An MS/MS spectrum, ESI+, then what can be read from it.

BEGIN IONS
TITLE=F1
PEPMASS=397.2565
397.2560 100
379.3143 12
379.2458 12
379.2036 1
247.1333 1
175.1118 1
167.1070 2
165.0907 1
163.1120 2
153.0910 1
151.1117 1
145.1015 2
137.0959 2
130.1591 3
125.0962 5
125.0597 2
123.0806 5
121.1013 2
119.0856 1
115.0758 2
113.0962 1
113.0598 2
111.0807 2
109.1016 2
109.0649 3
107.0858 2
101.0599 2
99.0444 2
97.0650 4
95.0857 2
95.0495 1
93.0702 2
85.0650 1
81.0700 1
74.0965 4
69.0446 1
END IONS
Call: Precursor loses H2O to 379.2458. By mass alone: 163.1120 C11H15O+, 145.1015 C11H13+, 130.1591 C8H20N+, 121.1013 C9H13+, 119.0856 C9H11+, 115.0758 C6H11O2+, 111.0807 C7H11O+, 109.1016 C8H13+, 109.0649 C7H9O+, 107.0858 C8H11+, 101.0599 C5H9O2+, 99.0444 C5H7O2+, 97.0650 C6H9O+, 95.0857 C7H11+, 95.0495 C6H7O+, 93.0702 C7H9+, 85.0650 C5H9O+, 81.0700 C6H9+, 74.0965 C4H12N+, 69.0446 C3H5N2+. Elutes at 329 s.

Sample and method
Study organism: Cyanobacteria
MS platform: Q Exactive
Study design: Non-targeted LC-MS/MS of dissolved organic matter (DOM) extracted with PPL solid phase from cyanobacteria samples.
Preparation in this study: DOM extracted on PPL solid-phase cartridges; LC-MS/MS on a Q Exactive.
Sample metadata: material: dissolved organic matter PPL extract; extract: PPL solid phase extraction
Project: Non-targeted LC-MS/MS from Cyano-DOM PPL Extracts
